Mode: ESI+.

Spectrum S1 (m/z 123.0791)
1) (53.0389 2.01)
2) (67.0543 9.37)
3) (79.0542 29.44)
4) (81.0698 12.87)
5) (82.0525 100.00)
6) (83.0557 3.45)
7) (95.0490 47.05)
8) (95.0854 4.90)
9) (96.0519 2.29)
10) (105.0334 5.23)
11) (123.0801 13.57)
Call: Composition C8H11O+; not identified further. RT = 0.0 min

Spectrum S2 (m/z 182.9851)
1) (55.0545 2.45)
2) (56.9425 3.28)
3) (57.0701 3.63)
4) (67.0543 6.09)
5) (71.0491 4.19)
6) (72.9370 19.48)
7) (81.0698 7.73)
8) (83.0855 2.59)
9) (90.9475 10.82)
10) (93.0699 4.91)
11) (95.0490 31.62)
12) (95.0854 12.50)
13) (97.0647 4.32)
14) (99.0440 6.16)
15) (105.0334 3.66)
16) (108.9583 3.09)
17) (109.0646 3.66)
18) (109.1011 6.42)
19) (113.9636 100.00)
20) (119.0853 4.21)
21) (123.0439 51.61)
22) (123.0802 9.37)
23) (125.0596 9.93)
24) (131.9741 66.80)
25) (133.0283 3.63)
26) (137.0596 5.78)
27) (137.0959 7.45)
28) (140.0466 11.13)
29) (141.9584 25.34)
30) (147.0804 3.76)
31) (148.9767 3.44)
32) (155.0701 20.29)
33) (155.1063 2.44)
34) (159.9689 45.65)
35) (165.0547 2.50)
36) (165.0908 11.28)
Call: Reads as iron adduct ion (FeC5H7N2O2+). Confidence 0.88. RT = 0.1 min

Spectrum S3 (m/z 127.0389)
1) (53.0389 8.48) <C4H5+ (C2H2O3 lost)>
2) (55.0181 4.52) <C3H3O+ (C3H4O2 lost)>
3) (55.0545 10.03) <C4H7+ (C2O3 lost)>
4) (57.0337 6.16) <C3H5O+ (C3H2O2 lost)>
5) (57.0701 6.98)
6) (67.0543 11.72)
7) (67.9350 5.21)
8) (68.0495 2.58)
9) (69.0335 15.71) <C4H5O+ (C2H2O2 lost)>
10) (69.0699 3.71)
11) (71.0128 3.08) <C3H3O2+ (C3H4O lost)>
12) (71.0491 16.09) <C4H7O+ (C2O2 lost)>
13) (79.0541 6.28)
14) (81.0334 26.00) <C5H5O+ (CH2O2 lost)>
15) (81.0698 42.82)
16) (82.0650 7.18)
17) (83.0127 3.37) <C4H3O2+ (C2H4O lost)>
18) (83.0490 17.20) <C5H7O+ (CO2 lost)>
19) (83.0854 2.58)
20) (84.0443 2.43)
21) (84.0557 6.11)
22) (85.0283 8.95) <C4H5O2+ (C2H2O lost)>
23) (85.0647 13.34)
24) (86.0599 7.06)
25) (97.0283 3.04) <C5H5O2+ (CH2O lost)>
26) (99.0440 25.98) <C5H7O2+ (CO lost)>
27) (99.0802 5.28)
28) (100.0755 6.95)
29) (109.0283 37.48) <C6H5O2+ (H2O lost)>
30) (109.0647 18.38)
31) (109.1010 12.72)
32) (110.0600 3.72)
33) (111.0910 3.92)
34) (118.9429 2.35)
35) (121.9668 2.34)
36) (127.0389 100.00) <precursor>
Call: Composition C6H7O3+; not identified further. Confidence 0.99. RT = 0.1 min

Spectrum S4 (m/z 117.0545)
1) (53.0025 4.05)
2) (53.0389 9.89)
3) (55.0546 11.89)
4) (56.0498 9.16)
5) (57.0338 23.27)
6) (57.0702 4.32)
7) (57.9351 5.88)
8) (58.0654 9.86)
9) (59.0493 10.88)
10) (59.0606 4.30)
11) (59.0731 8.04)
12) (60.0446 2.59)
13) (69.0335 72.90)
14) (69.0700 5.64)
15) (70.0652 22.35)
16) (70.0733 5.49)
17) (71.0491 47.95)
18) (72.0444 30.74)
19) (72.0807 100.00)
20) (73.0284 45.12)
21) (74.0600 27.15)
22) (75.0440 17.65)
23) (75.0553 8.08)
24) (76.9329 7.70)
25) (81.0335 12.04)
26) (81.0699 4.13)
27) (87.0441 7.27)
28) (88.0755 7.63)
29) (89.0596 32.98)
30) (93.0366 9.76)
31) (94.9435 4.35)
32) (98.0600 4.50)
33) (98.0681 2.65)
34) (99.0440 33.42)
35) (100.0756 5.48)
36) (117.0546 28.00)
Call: Neutral losses: H2O to 99.0440, CO to 89.0596, CH2O2 to 71.0491, C2H4O2 to 57.0338. By mass alone: 99.0440 C5H7O2+, 89.0596 C4H9O2+, 87.0441 C4H7O2+, 75.0553 C2H7N2O+, 75.0440 C3H7O2+, 73.0284 C3H5O2+, 72.0444 C3H6NO+, 71.0491 C4H7O+, 69.0700 C5H9+, 69.0335 C4H5O+, 59.0493 C3H7O+, 57.0338 C3H5O+, 56.0498 C3H6N+, 55.0546 C4H7+, 53.0389 C4H5+. Commonly read as 89.0596 (polyethylene glycol unit), though other structures fit. No confident formula. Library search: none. RT = 0.1 min

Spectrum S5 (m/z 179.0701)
1) (57.0337 21.17) <C3H5O+>
2) (79.0541 37.21) <C6H7+>
3) (81.0699 24.56) <C6H9+ (C4H2O3 lost)>
4) (83.0490 29.22) <C5H7O+ (C5H4O2 lost)>
5) (93.0699 47.51) <C7H9+ (C3H2O3 lost)>
6) (95.0490 72.90) <C6H7O+ (C4H4O2 lost)>
7) (95.0854 21.44) <C7H11+ (C3O3 lost)>
8) (97.0646 31.64) <C6H9O+ (C4H2O2 lost)>
9) (99.0440 40.41) <C5H7O2+ (C5H4O lost)>
10) (105.0334 100.00) <C7H5O+ (C3H6O2 lost)>
11) (107.0490 18.86) <C7H7O+ (C3H4O2 lost)>
12) (107.0853 50.44) <C8H11+ (C2O3 lost)>
13) (109.0644 19.01) <C7H9O+ (C3H2O2 lost)>
14) (111.0440 79.30) <C6H7O2+ (C4H4O lost)>
15) (111.0804 25.10)
16) (111.9682 66.60)
17) (112.9666 24.65)
18) (121.0282 21.64) <C7H5O2+ (C3H6O lost)>
19) (121.0647 47.44) <C8H9O+ (C2H2O2 lost)>
20) (121.1010 50.54)
21) (123.0439 69.38) <C7H7O2+ (C3H4O lost)>
22) (125.0233 17.83) <C6H5O3+ (C4H6 lost)>
23) (125.0596 84.67) <C7H9O2+ (C3H2O lost)>
24) (129.9789 54.00)
25) (135.0803 90.48) <C9H11O+ (CO2 lost)>
26) (135.1166 20.23)
27) (139.0754 25.34)
28) (139.9628 21.34)
29) (149.0594 18.84) <C9H9O2+ (CH2O lost)>
30) (153.0546 31.93) <C8H9O3+ (C2H2 lost)>
31) (153.0907 35.42)
32) (157.9738 29.37)
33) (158.9721 18.10)
34) (163.0751 66.89)
35) (163.1116 23.91)
36) (163.1477 22.50)
Call: Likely formula C10H10O3 ([M+H]+, ion C10H11O3+). Confidence 0.84. RT = 0.1 min.
Candidates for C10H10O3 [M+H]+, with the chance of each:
O=C(OCC=CO)c1ccccc1 (in silico) (0.13)
Ethyl benzoylformate, CCOC(=O)C(=O)c1ccccc1 (0.09)
oxiran-2-ylmethyl benzoate, O=C(OCC1CO1)c1ccccc1 (0.05)
1-oxopropan-2-yl benzoate, CC(C=O)OC(=O)c1ccccc1 (0.04)
other (0.69)

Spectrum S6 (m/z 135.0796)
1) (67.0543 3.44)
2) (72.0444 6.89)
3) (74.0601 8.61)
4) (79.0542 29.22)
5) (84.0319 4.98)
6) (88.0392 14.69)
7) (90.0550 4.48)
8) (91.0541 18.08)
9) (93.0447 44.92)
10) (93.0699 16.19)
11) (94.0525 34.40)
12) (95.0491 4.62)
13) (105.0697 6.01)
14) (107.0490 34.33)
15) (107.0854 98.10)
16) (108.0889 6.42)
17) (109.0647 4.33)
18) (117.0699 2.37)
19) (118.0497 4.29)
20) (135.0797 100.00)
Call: Neutral losses: CO to 107.0854, C2H4 to 107.0490, C2H2O to 93.0699. By mass alone: 107.0854 C8H11+, 107.0490 C7H7O+, 105.0697 C8H9+, 93.0699 C7H9+, 93.0447 C5H5N2+, 91.0541 C7H7+, 79.0542 C6H7+. Commonly read as 91.0541 (benzyl or tropylium), though other structures fit. No confident formula. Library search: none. RT = 0.1 min

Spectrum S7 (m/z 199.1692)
1) (55.0545 45.75) <C4H7+>
2) (57.0701 44.09) <C4H9+>
3) (67.0543 33.20) <C5H7+>
4) (69.0699 95.51) <C5H9+>
5) (71.0491 50.34) <C4H7O+>
6) (71.0855 21.35) <C5H11+>
7) (74.0963 46.75)
8) (79.0543 21.41) <C6H7+>
9) (81.0698 58.06) <C6H9+>
10) (83.0854 82.57) <C6H11+>
11) (85.0647 38.18) <C5H9O+>
12) (93.0698 51.27) <C7H9+>
13) (95.0490 85.94) <C6H7O+>
14) (95.0854 48.75) <C7H11+>
15) (97.0647 52.93) <C6H9O+>
16) (97.1011 40.99) <C7H13+>
17) (99.0439 36.57) <C5H7O2+>
18) (100.0755 22.75)
19) (107.0855 48.71) <C8H11+ (C4H12O2 lost)>
20) (109.1012 21.33) <C8H13+ (C4H10O2 lost)>
21) (111.0439 29.39)
22) (111.0802 33.50) <C7H11O+ (C5H12O lost)>
23) (111.1168 26.27) <C8H15+ (C4H8O2 lost)>
24) (121.0648 20.84)
25) (121.1010 39.45) <C9H13+ (C3H10O2 lost)>
26) (135.0804 39.36)
27) (139.0389 77.59)
28) (139.0752 44.41)
29) (140.0466 38.43)
30) (153.0909 43.29)
31) (156.0415 37.21)
32) (163.0751 36.18)
33) (163.1479 36.06) <C12H19+ (2 H2O lost)>
34) (171.0650 32.45)
35) (181.0857 100.00)
36) (199.1687 31.74) <precursor>
Call: Likely formula C12H22O2 ([M+H]+, ion C12H23O2+). Confidence 0.85. RT = 0.1 min.
Candidates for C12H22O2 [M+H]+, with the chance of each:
5-Dodecanolide, CCCCCCCC1CCCC(=O)O1 (0.14)
3Z-Decenyl acetate, CCCCCCC=CCCOC(C)=O (0.04)
other (0.82)

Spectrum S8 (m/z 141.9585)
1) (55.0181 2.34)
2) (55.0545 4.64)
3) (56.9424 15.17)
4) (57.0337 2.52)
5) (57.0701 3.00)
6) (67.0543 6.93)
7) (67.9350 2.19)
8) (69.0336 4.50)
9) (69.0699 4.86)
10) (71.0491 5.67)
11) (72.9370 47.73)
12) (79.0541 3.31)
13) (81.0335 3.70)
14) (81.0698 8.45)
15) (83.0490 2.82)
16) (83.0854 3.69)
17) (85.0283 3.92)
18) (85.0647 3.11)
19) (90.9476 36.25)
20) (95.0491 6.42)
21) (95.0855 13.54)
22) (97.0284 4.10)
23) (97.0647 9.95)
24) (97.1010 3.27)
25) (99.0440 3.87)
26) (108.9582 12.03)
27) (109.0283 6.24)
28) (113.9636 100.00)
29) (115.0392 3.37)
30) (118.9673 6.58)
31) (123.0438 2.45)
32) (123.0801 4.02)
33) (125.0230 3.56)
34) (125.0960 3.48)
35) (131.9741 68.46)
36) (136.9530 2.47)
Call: Reads as inorganic or metal-containing ion. Confidence 0.80. RT = 0.1 min

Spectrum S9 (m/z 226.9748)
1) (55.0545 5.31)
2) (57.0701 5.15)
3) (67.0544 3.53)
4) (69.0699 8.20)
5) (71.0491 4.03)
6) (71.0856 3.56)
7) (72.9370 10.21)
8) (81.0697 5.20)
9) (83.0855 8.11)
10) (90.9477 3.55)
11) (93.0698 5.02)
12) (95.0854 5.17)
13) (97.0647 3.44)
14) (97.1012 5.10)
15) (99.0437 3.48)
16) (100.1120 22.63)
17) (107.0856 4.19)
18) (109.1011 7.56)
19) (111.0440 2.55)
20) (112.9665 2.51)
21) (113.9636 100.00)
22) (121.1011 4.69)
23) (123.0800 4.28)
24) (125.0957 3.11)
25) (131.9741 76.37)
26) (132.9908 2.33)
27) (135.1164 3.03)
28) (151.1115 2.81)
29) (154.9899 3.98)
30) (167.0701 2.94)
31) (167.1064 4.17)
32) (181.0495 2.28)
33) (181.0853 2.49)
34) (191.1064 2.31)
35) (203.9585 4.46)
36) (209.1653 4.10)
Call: Reads as iron adduct ion (FeC6H7N2O4+). Confidence 0.68. RT = 0.1 min

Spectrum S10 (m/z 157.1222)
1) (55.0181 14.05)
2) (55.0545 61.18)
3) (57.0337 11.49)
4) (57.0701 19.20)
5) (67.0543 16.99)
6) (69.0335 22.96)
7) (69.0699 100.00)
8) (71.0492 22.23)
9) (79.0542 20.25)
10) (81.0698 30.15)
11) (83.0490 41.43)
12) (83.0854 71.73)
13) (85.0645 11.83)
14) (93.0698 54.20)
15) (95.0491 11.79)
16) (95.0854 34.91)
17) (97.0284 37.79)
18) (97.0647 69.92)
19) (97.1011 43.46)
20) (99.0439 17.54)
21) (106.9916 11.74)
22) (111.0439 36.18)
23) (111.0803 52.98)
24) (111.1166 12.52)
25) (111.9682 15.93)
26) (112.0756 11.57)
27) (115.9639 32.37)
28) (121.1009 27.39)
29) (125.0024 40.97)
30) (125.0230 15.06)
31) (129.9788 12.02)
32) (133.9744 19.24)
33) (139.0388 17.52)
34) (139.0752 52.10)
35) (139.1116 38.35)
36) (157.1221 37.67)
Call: Neutral losses: H2O to 139.1116, 2 H2O to 121.1009, C2H6O to 111.0803, C2H4O2 to 97.1011. By mass alone: 139.1116 C9H15O+, 112.0756 C6H10NO+, 111.1166 C8H15+, 111.0803 C7H11O+, 99.0439 C5H7O2+, 97.1011 C7H13+, 97.0647 C6H9O+, 95.0854 C7H11+, 85.0645 C5H9O+, 83.0854 C6H11+, 83.0490 C5H7O+, 81.0698 C6H9+, 71.0492 C4H7O+, 69.0699 C5H9+, 69.0335 C4H5O+, 67.0543 C5H7+, 57.0701 C4H9+, 57.0337 C3H5O+, 55.0545 C4H7+, 55.0181 C3H3O+. No confident formula. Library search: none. RT = 0.1 min

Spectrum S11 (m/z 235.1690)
1) (57.0335 1.91) <C3H5O+>
2) (57.0701 14.82) <C4H9+>
3) (67.0543 2.71) <C5H7+>
4) (71.0490 2.05) <C4H7O+>
5) (81.0698 6.47) <C6H9+>
6) (83.0854 2.07) <C6H11+>
7) (87.0439 3.19) <C4H7O2+>
8) (88.0215 2.14)
9) (93.0700 2.81) <C7H9+>
10) (95.0491 2.78) <C6H7O+>
11) (95.0854 6.20) <C7H11+>
12) (99.0439 2.17) <C5H7O2+>
13) (101.0594 5.98) <C5H9O2+>
14) (103.0387 1.85)
15) (105.0696 2.77) <C8H9+>
16) (107.0851 2.59) <C8H11+>
17) (109.1006 4.60) <C8H13+>
18) (113.9635 3.23)
19) (119.0853 3.09) <C9H11+>
20) (123.0439 1.91) <C7H7O2+>
21) (123.1169 2.70) <C9H15+>
22) (131.9741 2.62)
23) (133.1007 2.58) <C10H13+>
24) (147.1163 2.88) <C11H15+ (C4H8O2 lost)>
25) (149.0954 2.57) <C10H13O+ (C5H10O lost)>
26) (161.0965 1.91) <C11H13O+ (C4H10O lost)>
27) (175.0750 2.58)
28) (175.1117 5.13) <C12H15O+ (C3H8O lost)>
29) (179.1065 22.78) <C11H15O2+ (C4H8 lost)>
30) (189.0901 2.87)
31) (193.9295 2.57)
32) (211.9408 5.23)
33) (217.0859 2.52)
34) (217.1216 6.50)
35) (217.1944 5.62)
36) (235.1690 100.00) <precursor>
Call: Likely formula C15H22O2 ([M+H]+, ion C15H23O2+). Confidence 0.86. RT = 0.1 min.
Candidates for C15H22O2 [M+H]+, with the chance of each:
3,5-Ditert-butyl-4-hydroxybenzaldehyde, CC(C)(C)c1cc(C=O)cc(C(C)(C)C)c1O (0.30)
3,5-Di-tert-butylsalicylaldehyde, CC(C)(C)c1cc(C=O)c(O)c(C(C)(C)C)c1 (0.23)
other (0.47)

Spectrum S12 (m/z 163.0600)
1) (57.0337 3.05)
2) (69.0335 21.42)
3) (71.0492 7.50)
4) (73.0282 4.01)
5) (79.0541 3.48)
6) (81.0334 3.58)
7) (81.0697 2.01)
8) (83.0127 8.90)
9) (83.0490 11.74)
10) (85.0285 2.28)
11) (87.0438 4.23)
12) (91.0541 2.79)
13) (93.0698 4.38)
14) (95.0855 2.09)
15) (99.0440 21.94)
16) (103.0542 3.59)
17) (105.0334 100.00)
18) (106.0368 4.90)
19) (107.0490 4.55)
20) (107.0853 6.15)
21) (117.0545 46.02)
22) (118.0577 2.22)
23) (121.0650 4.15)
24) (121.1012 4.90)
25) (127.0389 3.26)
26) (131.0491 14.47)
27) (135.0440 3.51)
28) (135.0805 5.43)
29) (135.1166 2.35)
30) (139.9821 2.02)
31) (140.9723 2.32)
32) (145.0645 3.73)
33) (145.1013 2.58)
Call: Composition C6H11O5+; not identified further. RT = 0.1 min

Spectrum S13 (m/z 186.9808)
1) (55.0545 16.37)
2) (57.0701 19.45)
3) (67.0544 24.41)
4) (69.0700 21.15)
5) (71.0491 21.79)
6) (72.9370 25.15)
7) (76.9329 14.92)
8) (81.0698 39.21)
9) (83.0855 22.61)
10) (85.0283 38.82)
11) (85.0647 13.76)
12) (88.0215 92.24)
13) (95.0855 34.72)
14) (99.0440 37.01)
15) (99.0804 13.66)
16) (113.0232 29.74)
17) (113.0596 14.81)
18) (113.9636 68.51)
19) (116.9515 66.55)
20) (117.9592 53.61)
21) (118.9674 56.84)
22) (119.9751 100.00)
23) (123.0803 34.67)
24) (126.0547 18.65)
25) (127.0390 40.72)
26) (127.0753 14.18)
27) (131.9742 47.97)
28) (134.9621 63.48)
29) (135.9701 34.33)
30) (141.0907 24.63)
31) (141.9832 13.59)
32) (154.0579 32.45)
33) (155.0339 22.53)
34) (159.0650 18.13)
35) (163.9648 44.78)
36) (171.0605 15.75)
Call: Reads as inorganic or metal-containing ion. Confidence 0.80. RT = 0.1 min

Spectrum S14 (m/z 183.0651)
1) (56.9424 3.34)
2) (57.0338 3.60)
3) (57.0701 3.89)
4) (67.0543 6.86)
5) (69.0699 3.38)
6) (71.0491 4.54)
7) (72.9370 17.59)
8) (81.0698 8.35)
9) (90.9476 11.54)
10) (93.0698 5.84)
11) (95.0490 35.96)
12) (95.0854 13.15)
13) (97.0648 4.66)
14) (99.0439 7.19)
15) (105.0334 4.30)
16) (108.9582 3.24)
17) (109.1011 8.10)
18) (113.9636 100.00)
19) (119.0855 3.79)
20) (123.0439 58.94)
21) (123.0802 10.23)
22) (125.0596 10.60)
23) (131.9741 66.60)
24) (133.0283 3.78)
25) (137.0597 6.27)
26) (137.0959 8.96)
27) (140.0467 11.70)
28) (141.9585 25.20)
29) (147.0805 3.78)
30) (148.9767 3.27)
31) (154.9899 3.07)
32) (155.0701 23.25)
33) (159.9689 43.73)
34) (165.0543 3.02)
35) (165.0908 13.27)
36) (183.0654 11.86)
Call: Likely formula C9H10O4 ([M+H]+, ion C9H11O4+). Some main peaks are unassigned, so the spectrum may be mixed. RT = 0.1 min

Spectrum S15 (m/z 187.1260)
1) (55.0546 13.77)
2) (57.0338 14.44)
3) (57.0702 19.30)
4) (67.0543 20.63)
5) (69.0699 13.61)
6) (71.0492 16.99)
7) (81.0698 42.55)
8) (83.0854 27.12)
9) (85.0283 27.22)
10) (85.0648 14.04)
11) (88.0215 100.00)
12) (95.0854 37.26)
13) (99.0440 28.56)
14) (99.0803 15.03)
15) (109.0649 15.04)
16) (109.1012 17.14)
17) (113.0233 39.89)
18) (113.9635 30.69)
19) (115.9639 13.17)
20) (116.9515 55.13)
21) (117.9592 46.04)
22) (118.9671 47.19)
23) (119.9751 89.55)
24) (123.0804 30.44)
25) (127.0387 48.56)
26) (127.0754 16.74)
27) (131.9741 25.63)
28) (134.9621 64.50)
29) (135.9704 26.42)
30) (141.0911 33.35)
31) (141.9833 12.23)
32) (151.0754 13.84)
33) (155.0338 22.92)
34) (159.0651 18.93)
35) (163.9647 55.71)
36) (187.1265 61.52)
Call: Reads as inorganic or metal-containing ion. This scan alone may not settle the call. Confidence 0.78. RT = 0.1 min

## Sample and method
Acquired on: Q Exactive
Study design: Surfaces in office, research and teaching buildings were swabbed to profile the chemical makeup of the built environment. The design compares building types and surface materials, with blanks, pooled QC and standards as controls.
Method: C18 positive ESI Q Exactive Plus
Run type: pooled QC
Project: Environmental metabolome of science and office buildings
